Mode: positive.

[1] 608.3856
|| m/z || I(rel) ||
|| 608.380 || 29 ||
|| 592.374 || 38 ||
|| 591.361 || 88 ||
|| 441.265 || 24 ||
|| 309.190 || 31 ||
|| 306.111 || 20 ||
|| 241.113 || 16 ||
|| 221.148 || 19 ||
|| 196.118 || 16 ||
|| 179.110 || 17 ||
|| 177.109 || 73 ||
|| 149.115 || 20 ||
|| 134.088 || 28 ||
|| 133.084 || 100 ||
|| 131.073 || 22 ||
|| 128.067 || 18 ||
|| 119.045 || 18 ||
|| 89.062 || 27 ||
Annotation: Best ion formula, uncertain: C26H58NO14+. Some main peaks are unassigned, so the spectrum may be mixed. Retention 156 s.

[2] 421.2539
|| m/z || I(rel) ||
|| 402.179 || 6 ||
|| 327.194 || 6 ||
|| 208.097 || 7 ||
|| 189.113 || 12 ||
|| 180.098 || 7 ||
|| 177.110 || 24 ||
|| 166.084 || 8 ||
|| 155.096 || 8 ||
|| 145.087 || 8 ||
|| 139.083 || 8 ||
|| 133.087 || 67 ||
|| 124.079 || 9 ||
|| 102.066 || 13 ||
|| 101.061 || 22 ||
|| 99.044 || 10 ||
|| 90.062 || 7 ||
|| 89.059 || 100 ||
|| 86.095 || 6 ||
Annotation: Fragments with one fitting formula: 99.044 C5H7O2+, 89.059 C4H9O2+. No confident formula. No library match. Retention 160 s.

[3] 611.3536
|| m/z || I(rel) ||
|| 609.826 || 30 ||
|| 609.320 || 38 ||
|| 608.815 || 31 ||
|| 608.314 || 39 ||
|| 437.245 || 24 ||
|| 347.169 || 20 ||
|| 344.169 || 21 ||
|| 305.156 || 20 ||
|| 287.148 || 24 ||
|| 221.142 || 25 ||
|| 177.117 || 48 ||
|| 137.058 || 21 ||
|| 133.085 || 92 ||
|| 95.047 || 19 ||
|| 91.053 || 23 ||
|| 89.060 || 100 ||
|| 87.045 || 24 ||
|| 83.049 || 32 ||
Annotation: Best ion formula, uncertain: C34H52NaO8+. This scan alone may not settle the call. Retention 164 s.

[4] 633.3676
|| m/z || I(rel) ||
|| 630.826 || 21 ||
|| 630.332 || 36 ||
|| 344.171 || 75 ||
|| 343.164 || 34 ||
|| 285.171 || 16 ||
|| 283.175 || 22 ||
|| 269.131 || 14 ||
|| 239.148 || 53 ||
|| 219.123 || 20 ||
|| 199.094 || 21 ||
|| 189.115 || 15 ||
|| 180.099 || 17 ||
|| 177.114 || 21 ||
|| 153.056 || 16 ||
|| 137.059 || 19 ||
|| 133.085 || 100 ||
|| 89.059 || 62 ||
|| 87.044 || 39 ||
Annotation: Fragments with one fitting formula: 89.059 C4H9O2+, 87.044 C4H7O2+. No confident formula. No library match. Retention 165 s.

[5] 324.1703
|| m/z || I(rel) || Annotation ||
|| 324.171 || 100 || precursor ||
|| 280.118 || 3 ||  ||
|| 279.113 || 16 || C17H15N2O2+ ||
|| 253.129 || 6 ||  ||
|| 252.124 || 60 || C16H16N2O+• ||
|| 251.117 || 77 || C16H15N2O+ ||
|| 249.100 || 4 || C16H13N2O+ ||
|| 237.105 || 6 ||  ||
|| 236.092 || 6 ||  ||
|| 235.088 || 9 ||  ||
|| 223.125 || 3 ||  ||
|| 161.071 || 4 || C9H9N2O+ ||
|| 154.124 || 5 ||  ||
|| 134.060 || 2 ||  ||
Annotation: Tentatively COc1ccc(-c2nc3ccc(C)cn3c2CC(=O)N(C)C)cc1 or a related isomer (C19H21N3O2, [M+H]+). Confidence 0.52. Retention 166 s.
Candidates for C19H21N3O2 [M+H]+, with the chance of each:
- COc1ccc(-c2nc3ccc(C)cn3c2CC(=O)N(C)C)cc1: 0.13
- Cc1ccc(-c2[nH]c3cc(=O)c(C)cn3c2CC(=O)N(C)C)cc1: 0.06
- Cc1ccc(-c2nc3c(O)cc(C)cn3c2CC(=O)N(C)C)cc1: 0.05
- not listed: 0.76

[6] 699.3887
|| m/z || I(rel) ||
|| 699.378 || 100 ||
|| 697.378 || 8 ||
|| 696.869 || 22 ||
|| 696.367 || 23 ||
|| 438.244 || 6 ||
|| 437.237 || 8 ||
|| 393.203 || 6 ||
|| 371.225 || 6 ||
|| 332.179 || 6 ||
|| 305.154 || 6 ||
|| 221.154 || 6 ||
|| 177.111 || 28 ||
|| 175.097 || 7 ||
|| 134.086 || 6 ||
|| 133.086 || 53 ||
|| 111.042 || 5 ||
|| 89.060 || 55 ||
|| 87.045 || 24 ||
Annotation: Fragments with one fitting formula: 133.086 C6H13O3+, 89.060 C4H9O2+. No confident formula. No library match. Retention 166 s.

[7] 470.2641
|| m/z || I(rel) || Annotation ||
|| 470.265 || 100 || precursor ||
|| 468.311 || 9 ||  ||
|| 346.186 || 9 ||  ||
|| 345.181 || 42 || C19H25N2O4+ ||
|| 344.177 || 6 || C24H24O2+• ||
|| 285.157 || 11 || C14H23NO5+• ||
|| 272.143 || 4 ||  ||
|| 271.142 || 4 ||  ||
|| 226.147 || 5 || C15H18N2+• ||
|| 225.135 || 5 || C12H19NO3+• ||
|| 211.126 || 7 ||  ||
|| 199.120 || 3 ||  ||
|| 198.114 || 5 ||  ||
|| 197.106 || 5 || C13H13N2+ ||
|| 196.090 || 3 ||  ||
|| 178.087 || 4 || C10H12NO2+ ||
|| 166.085 || 3 || C9H12NO2+ ||
|| 156.078 || 3 ||  ||
Annotation: Best ion formula, uncertain: C26H36N3O5+. Confidence 0.54. Retention 167 s.

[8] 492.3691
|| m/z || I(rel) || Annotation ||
|| 492.362 || 5 || precursor ||
|| 489.241 || 3 ||  ||
|| 476.363 || 6 ||  ||
|| 475.361 || 18 ||  ||
|| 474.357 || 100 || C29H48NO4+ ||
|| 299.240 || 6 ||  ||
|| 281.224 || 4 ||  ||
|| 140.106 || 5 || C8H14NO+ ||
|| 128.070 || 13 || C6H10NO2+ ||
Annotation: C29H50NO5+; most likely C29H49NO5 as [M+H]+. No structure assigned. Class: Steroids and steroid derivatives. Confidence 0.88. Retention 168 s.

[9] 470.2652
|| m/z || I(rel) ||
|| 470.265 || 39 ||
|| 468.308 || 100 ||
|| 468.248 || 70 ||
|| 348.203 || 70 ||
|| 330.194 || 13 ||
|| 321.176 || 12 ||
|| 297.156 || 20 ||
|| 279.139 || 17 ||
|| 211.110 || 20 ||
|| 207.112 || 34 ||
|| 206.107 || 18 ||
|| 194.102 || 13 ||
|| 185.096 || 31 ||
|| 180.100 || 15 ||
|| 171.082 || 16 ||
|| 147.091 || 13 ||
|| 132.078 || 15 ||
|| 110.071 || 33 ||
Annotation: Fragments with one fitting formula: 147.091 C9H11N2+. No confident formula. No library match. Retention 169 s.

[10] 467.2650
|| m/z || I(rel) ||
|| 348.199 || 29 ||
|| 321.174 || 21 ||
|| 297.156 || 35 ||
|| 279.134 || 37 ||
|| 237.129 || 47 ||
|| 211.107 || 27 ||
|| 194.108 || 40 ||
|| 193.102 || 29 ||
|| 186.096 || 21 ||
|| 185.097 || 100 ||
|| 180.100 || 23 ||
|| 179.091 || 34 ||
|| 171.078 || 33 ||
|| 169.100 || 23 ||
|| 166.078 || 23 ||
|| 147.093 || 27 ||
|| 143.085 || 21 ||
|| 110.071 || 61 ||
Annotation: Fragments with one fitting formula: 169.100 C13H13+, 143.085 C11H11+. No confident formula. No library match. Retention 169 s.

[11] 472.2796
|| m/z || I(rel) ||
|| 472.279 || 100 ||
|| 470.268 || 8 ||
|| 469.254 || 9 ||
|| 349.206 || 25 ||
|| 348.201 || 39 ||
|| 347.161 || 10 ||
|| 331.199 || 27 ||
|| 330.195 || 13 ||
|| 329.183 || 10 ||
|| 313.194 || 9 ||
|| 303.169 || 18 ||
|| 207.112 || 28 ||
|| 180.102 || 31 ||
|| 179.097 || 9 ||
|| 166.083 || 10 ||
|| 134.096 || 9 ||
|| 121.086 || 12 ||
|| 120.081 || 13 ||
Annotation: Fragments with one fitting formula: 134.096 C9H12N+, 121.086 C5H13O3+, 120.081 C8H10N+. No confident formula. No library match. Retention 170 s.

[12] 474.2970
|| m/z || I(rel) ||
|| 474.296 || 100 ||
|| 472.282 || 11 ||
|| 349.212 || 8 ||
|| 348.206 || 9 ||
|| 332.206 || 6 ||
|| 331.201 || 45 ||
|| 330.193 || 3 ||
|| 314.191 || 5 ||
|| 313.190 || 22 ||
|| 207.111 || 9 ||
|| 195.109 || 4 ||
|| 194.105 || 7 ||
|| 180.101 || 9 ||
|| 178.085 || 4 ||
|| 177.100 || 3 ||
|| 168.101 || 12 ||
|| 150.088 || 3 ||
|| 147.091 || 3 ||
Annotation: Fragments with one fitting formula: 147.091 C9H11N2+. No confident formula. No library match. Retention 171 s.

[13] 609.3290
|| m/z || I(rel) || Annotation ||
|| 609.329 || 10 || precursor ||
|| 486.260 || 3 ||  ||
|| 485.246 || 4 ||  ||
|| 484.242 || 13 || C26H34N3O6+ ||
|| 347.164 || 6 || C23H23O3+ ||
|| 319.163 || 5 || C17H23N2O4+ ||
|| 318.154 || 6 ||  ||
|| 317.150 || 22 || C17H21N2O4+ ||
|| 305.181 || 3 ||  ||
|| 304.173 || 19 ||  ||
|| 303.170 || 100 || C17H23N2O3+ ||
|| 287.141 || 3 ||  ||
|| 181.106 || 6 ||  ||
|| 180.102 || 71 || C10H14NO2+ ||
|| 164.069 || 6 ||  ||
|| 124.075 || 8 || C7H10NO+ ||
Annotation: C33H45N4O7+; most likely C33H44N4O7 as [M+H]+. No structure assigned. Class: Tetrapyrroles and derivatives. Confidence 0.84. Retention 179 s.
Candidates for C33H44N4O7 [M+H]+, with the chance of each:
- CCC1=C(C)C(Cc2[nH]c(Cc3[nH]c(CC4NC(=O)C(C)=C4CCO)c(C)c3CCC(=O)O)c(CCC(=O)O)c2C)NC1=O: 0.30
- CC=C1C(=O)NC(Cc2[nH]c(Cc3[nH]c(=CC4NC(=O)C(C)C4CC)c(=CO)c3CCC(=O)O)c(CCC(=O)O)c2C)C1C: 0.04
- CCC1C(=O)NC(Cc2[nH]c(Cc3[nH]c(C=C4NC(=O)C(C)C4CC)c(C)c3CCC(=O)O)c(CCC(=O)O)c2C)C1=CO: 0.04
- not listed: 0.62

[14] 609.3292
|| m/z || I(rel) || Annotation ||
|| 609.329 || 14 || precursor ||
|| 484.245 || 12 ||  ||
|| 317.147 || 7 ||  ||
|| 305.185 || 5 || C17H25N2O3+ ||
|| 304.174 || 15 ||  ||
|| 303.171 || 100 || C17H23N2O3+ ||
|| 181.104 || 5 ||  ||
|| 180.102 || 63 || C10H14NO2+ ||
|| 124.077 || 5 ||  ||
Annotation: C33H45N4O7+; most likely C33H44N4O7 as [M+H]+. No structure assigned. Class: Tetrapyrroles and derivatives. This scan alone may not settle the call. Confidence 0.81. Retention 180 s.
Candidates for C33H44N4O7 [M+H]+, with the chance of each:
- CCC1=C(C)C(Cc2[nH]c(Cc3[nH]c(CC4NC(=O)C(C)=C4CCO)c(C)c3CCC(=O)O)c(CCC(=O)O)c2C)NC1=O: 0.25
- CC=C1C(=O)NC(Cc2[nH]c(Cc3[nH]c(=CC4NC(=O)C(C)C4CC)c(=CO)c3CCC(=O)O)c(CCC(=O)O)c2C)C1C: 0.03
- CCC1C(=O)NC(Cc2[nH]c(Cc3[nH]c(C=C4NC(=O)C(C)C4CC)c(C)c3CCC(=O)O)c(CCC(=O)O)c2C)C1=CO: 0.03
- not listed: 0.69

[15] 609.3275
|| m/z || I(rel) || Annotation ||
|| 609.327 || 11 || precursor ||
|| 607.296 || 5 ||  ||
|| 485.249 || 11 ||  ||
|| 484.243 || 48 || C26H34N3O6+ ||
|| 319.162 || 7 ||  ||
|| 317.153 || 5 || C22H21O2+ ||
|| 305.187 || 14 || C17H25N2O3+ ||
|| 304.174 || 19 ||  ||
|| 303.171 || 100 || C17H23N2O3+ ||
|| 301.157 || 4 ||  ||
|| 287.138 || 4 ||  ||
|| 182.082 || 7 ||  ||
|| 181.104 || 8 ||  ||
|| 180.102 || 99 || C10H14NO2+ ||
|| 164.071 || 13 || C9H10NO2+ ||
|| 124.076 || 5 || C7H10NO+ ||
|| 120.081 || 4 || C8H10N+ ||
Annotation: C33H45N4O7+; most likely C33H44N4O7 as [M+H]+. No structure assigned. Class: Tetrapyrroles and derivatives. Confidence 0.83. Retention 181 s.
Candidates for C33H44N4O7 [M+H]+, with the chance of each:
- CCC1=C(C)C(Cc2[nH]c(Cc3[nH]c(CC4NC(=O)C(C)=C4CCO)c(C)c3CCC(=O)O)c(CCC(=O)O)c2C)NC1=O: 0.30
- CC=C1C(=O)NC(Cc2[nH]c(Cc3[nH]c(=CC4NC(=O)C(C)C4CC)c(=CO)c3CCC(=O)O)c(CCC(=O)O)c2C)C1C: 0.04
- CCC1C(=O)NC(Cc2[nH]c(Cc3[nH]c(C=C4NC(=O)C(C)C4CC)c(C)c3CCC(=O)O)c(CCC(=O)O)c2C)C1=CO: 0.04
- not listed: 0.62

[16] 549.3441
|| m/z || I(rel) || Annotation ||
|| 549.344 || 100 || precursor ||
|| 547.336 || 2 ||  ||
|| 426.273 || 5 ||  ||
|| 425.267 || 10 || C27H37O4+ ||
|| 424.259 || 5 || C25H34N3O3+ ||
|| 301.187 || 9 ||  ||
|| 300.182 || 32 || C18H24N2O2+• ||
|| 299.175 || 31 || C18H23N2O2+ ||
|| 285.161 || 3 ||  ||
|| 241.169 || 2 || C16H21N2+ ||
|| 239.155 || 2 || C16H19N2+ ||
|| 227.155 || 4 || C15H19N2+ ||
|| 226.145 || 2 ||  ||
|| 225.139 || 6 || C15H17N2+ ||
|| 211.123 || 3 || C14H15N2+ ||
|| 209.111 || 2 ||  ||
|| 197.107 || 2 || C13H13N2+ ||
|| 195.091 || 2 || C13H11N2+ ||
Annotation: C32H45N4O4+; most likely C32H44N4O4 as [M+H]+. No structure assigned. Class: Tetrapyrroles and derivatives. This scan alone may not settle the call. Confidence 0.86. Retention 184 s.

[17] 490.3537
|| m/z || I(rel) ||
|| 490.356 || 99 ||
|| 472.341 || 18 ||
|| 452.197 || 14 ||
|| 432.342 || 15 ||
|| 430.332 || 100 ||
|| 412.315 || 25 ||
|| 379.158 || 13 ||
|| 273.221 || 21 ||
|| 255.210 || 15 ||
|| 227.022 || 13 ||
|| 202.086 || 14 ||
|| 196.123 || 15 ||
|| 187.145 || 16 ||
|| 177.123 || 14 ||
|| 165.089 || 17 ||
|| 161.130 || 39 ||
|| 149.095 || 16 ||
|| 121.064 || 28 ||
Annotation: Mass differences fit H2O to 472.341, C2H4O2 to 430.332. No confident formula. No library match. Retention 185 s.

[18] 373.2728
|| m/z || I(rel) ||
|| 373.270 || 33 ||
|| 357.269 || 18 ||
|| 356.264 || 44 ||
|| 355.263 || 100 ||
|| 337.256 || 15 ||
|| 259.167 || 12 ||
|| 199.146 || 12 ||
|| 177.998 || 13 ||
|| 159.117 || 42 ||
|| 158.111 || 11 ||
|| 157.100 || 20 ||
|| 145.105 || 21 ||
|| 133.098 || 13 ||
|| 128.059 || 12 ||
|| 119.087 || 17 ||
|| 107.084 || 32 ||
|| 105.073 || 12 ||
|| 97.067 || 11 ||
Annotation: Ion formula C24H37O3+; adduct and structure open. Retention 186 s.

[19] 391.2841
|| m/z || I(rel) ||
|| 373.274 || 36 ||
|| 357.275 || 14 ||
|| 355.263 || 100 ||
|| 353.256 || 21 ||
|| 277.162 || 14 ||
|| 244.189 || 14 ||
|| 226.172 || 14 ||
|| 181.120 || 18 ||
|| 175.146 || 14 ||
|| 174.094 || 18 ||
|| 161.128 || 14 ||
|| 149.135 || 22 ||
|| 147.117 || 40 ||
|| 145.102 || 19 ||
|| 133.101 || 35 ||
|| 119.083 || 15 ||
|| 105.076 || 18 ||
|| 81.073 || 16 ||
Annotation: Ion formula C24H39O4+; adduct and structure open. Some main peaks are unassigned, so the spectrum may be mixed. Retention 187 s.

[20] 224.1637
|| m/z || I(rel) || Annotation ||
|| 224.163 || 100 || precursor ||
|| 206.154 || 22 || C13H20NO+ ||
|| 188.128 || 4 ||  ||
|| 184.083 || 3 ||  ||
|| 182.981 || 3 ||  ||
|| 182.151 || 2 ||  ||
|| 170.033 || 4 ||  ||
|| 159.079 || 5 ||  ||
|| 154.122 || 18 || C9H16NO+ ||
|| 137.099 || 4 ||  ||
|| 109.092 || 3 ||  ||
|| 82.066 || 4 || C5H8N+ ||
Annotation: Best ion formula, uncertain: C13H22NO2+. Confidence 0.75. Retention 189 s.

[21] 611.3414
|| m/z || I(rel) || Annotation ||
|| 611.343 || 26 || precursor ||
|| 319.159 || 11 || C12H23N4O6+ ||
|| 305.188 || 10 || C22H25O+ ||
|| 294.184 || 12 || C20H24NO+ ||
|| 293.183 || 100 ||  ||
|| 276.177 || 22 ||  ||
|| 275.173 || 29 ||  ||
|| 235.099 || 10 ||  ||
|| 233.159 || 12 || C9H21N4O3+ ||
|| 180.101 || 11 || C10H14NO2+ ||
|| 169.103 || 10 ||  ||
|| 168.102 || 80 || C9H14NO2+ ||
|| 166.087 || 10 || C9H12NO2+ ||
|| 151.096 || 16 ||  ||
|| 150.090 || 55 || C9H12NO+ ||
|| 126.092 || 18 ||  ||
|| 108.082 || 22 ||  ||
|| 95.086 || 9 || C7H11+ ||
Annotation: C33H47N4O7+; most likely C33H46N4O7 as [M+H]+. No structure assigned. Class: Tetrapyrroles and derivatives. Confidence 0.81. Retention 189 s.

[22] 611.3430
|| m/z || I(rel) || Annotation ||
|| 611.343 || 33 || precursor ||
|| 593.339 || 3 ||  ||
|| 302.154 || 4 ||  ||
|| 295.195 || 4 ||  ||
|| 294.187 || 12 ||  ||
|| 293.185 || 100 || C16H25N2O3+ ||
|| 275.173 || 16 || C16H23N2O2+ ||
|| 233.162 || 5 ||  ||
|| 180.101 || 7 || C10H14NO2+ ||
|| 177.119 || 3 ||  ||
|| 168.102 || 29 || C9H14NO2+ ||
|| 150.092 || 17 || C9H12NO+ ||
|| 108.081 || 6 || C7H10N+ ||
Annotation: C33H47N4O7+; most likely C33H46N4O7 as [M+H]+. No structure assigned. Confidence 0.79. Retention 190 s.

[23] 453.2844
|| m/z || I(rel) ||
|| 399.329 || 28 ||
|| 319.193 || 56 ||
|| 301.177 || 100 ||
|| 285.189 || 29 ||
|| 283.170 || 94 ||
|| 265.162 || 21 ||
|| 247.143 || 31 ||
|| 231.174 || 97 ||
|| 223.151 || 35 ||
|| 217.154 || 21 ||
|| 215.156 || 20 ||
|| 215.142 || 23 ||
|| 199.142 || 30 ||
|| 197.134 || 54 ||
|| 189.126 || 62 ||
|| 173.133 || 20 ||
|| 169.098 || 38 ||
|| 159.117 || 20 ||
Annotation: Ion formula C25H41O7+; adduct and structure open. Some main peaks are unassigned, so the spectrum may be mixed. Retention 192 s.

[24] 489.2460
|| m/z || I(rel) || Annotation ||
|| 489.247 || 100 || precursor ||
|| 407.139 || 6 ||  ||
|| 374.163 || 9 ||  ||
|| 373.161 || 64 || C19H26NaO6+ ||
|| 330.175 || 6 ||  ||
|| 329.174 || 33 || C20H25O4+ ||
|| 329.108 || 6 ||  ||
|| 321.102 || 8 ||  ||
|| 303.082 || 5 || C14H16NaO6+ ||
|| 269.158 || 6 || C11H25O7+ ||
|| 265.039 || 5 ||  ||
|| 245.146 || 5 ||  ||
|| 183.119 || 6 ||  ||
|| 181.098 || 5 ||  ||
|| 166.064 || 5 ||  ||
|| 161.130 || 5 ||  ||
|| 157.093 || 5 ||  ||
|| 117.066 || 5 ||  ||
Annotation: Best ion formula, uncertain: C25H38NaO8+. Confidence 0.85. Retention 193 s.

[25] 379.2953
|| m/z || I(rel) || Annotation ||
|| 379.297 || 50 || precursor ||
|| 364.292 || 6 ||  ||
|| 362.288 || 33 ||  ||
|| 361.286 || 100 || C22H37N2O2+ ||
|| 344.262 || 16 ||  ||
|| 303.222 || 6 ||  ||
|| 290.250 || 6 ||  ||
|| 227.186 || 9 ||  ||
|| 213.127 || 6 ||  ||
|| 204.111 || 7 ||  ||
|| 199.109 || 11 ||  ||
|| 175.114 || 7 ||  ||
|| 171.110 || 10 ||  ||
|| 163.077 || 16 ||  ||
|| 145.064 || 8 || C10H9O+ ||
|| 143.082 || 6 ||  ||
|| 91.055 || 9 || C7H7+ ||
|| 81.069 || 7 ||  ||
Annotation: Best ion formula, uncertain: C22H39N2O3+. Confidence 0.52. Retention 194 s.

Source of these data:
Species: Homo sapiens
Mass spectrometer: maXis
Run details: clinical group: healthy; method: reverse phase C18, ESI positive, maXis II; material: feces; extract: methanol-water (1:1)
Title: twin study
Repository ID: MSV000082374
